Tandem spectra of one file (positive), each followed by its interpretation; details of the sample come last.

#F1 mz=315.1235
105.0346:41% [C7H5O+ benzoyl]
149.0600:100% [C9H9O2+ from *CCOC(=O)c1ccccc1]
150.0635:10%
294.9174:5%
312.9283:4%
Annotation?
[M+H]+ of C18H18O5, probably Diethylene glycol dibenzoate, O=C(OCCOCCOC(=O)c1ccccc1)c1ccccc1. A better scan would help confirm this. Confidence 0.87. Retention time: 40 s.
Structure candidates for C18H18O5 [M+H]+, most likely first: Diethylene glycol dibenzoate, O=C(OCCOCCOC(=O)c1ccccc1)c1ccccc1 87% | something else 13%

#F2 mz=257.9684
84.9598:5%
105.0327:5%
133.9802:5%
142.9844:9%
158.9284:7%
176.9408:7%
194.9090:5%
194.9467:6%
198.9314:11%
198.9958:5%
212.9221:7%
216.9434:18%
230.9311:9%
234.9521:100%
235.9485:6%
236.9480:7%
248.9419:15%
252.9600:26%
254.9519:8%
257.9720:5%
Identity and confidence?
Reads as inorganic or metal-containing ion. Confidence 0.80. Retention time: 37 s.

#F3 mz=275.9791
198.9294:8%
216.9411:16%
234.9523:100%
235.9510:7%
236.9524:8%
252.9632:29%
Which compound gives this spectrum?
Reads as inorganic or metal-containing ion. Confidence 0.80. Retention time: 74 s.

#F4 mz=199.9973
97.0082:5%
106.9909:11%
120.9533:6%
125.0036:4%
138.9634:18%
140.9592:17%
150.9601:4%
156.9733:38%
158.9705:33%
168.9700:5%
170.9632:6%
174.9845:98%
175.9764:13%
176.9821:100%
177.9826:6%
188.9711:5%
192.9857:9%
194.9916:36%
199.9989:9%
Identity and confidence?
Reads as inorganic or metal-containing ion. Confidence 0.80. Retention time: 75 s.

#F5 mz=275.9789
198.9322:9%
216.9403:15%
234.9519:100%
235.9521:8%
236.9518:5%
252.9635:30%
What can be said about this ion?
Reads as inorganic or metal-containing ion. Confidence 0.80. Retention time: 43 s.

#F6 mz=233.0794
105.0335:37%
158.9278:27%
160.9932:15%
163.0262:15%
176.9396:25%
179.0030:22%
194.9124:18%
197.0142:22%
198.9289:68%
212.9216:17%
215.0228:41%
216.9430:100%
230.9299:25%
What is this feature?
Reads as inorganic or metal-containing ion. A better scan would help confirm this. Confidence 0.78. Retention time: 68 s.

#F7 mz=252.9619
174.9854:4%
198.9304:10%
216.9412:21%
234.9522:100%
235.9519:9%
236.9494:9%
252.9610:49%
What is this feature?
Reads as inorganic or metal-containing ion. Confidence 0.80. Retention time: 2 s.

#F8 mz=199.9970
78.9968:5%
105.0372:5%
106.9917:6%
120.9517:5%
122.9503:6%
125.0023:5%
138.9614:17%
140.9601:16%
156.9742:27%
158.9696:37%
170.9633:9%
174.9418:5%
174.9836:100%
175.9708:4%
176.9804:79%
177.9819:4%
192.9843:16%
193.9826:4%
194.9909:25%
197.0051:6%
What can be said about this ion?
Reads as inorganic or metal-containing ion. Confidence 0.80. Retention time: 5 s.

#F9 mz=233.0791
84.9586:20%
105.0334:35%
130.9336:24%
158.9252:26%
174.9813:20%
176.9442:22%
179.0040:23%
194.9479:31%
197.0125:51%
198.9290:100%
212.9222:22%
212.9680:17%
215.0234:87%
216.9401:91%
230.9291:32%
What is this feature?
Reads as inorganic or metal-containing ion. A better scan would help confirm this. Confidence 0.78. Retention time: 1 s.

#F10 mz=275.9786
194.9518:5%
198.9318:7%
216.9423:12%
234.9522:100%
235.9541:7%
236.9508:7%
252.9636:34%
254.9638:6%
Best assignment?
Reads as inorganic or metal-containing ion. Confidence 0.80. Retention time: 8 s.

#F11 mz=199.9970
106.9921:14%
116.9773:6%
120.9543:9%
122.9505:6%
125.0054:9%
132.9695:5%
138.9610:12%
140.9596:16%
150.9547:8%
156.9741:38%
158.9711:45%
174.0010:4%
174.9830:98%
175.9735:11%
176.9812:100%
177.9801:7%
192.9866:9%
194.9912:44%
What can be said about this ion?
Reads as inorganic or metal-containing ion. Confidence 0.80. Retention time: 40 s.

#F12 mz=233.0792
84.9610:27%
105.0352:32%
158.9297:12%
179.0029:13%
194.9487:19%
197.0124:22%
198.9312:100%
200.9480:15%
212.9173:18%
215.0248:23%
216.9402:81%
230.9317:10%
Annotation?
Reads as inorganic or metal-containing ion. A better scan would help confirm this. Confidence 0.77. Retention time: 34 s.

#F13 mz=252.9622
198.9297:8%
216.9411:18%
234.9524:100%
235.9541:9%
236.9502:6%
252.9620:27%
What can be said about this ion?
Reads as inorganic or metal-containing ion. Confidence 0.80. Retention time: 67 s.

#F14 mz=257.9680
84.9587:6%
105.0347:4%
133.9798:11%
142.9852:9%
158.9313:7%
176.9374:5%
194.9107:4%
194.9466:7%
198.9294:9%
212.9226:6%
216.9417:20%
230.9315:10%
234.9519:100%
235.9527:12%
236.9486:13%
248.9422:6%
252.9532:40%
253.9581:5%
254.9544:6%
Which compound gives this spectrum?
Reads as inorganic or metal-containing ion. Confidence 0.80. Retention time: 6 s.

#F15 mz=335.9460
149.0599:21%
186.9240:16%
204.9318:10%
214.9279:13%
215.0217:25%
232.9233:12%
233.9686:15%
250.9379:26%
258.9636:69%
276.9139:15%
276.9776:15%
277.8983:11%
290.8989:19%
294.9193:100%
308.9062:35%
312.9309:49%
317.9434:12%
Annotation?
Reads as inorganic or metal-containing ion. A better scan would help confirm this. Confidence 0.69. Retention time: 60 s.

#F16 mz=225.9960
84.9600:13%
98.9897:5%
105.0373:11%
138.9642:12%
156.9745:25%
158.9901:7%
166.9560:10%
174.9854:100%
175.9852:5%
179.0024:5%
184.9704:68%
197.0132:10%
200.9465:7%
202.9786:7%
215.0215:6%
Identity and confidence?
Reads as inorganic or metal-containing ion. Confidence 0.80. Retention time: 46 s.

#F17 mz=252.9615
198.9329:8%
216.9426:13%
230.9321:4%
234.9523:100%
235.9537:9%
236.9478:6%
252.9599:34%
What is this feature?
Reads as inorganic or metal-containing ion. Confidence 0.80. Retention time: 35 s.

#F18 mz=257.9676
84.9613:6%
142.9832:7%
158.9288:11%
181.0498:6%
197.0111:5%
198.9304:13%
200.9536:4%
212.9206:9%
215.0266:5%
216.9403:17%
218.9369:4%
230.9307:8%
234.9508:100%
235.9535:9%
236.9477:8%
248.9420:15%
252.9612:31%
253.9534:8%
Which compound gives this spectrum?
Reads as inorganic or metal-containing ion. Confidence 0.80. Retention time: 70 s.

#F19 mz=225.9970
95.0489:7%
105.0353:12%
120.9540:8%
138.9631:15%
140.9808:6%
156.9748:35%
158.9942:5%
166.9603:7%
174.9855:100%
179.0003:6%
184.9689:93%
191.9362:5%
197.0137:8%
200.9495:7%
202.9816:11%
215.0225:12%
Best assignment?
Reads as inorganic or metal-containing ion. Confidence 0.80. Retention time: 12 s.

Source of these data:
Acquired on: impact
This injection: run type: blank; method: C18 RP-UHPLC, positive mode, Bruker Maxis Impact
Project: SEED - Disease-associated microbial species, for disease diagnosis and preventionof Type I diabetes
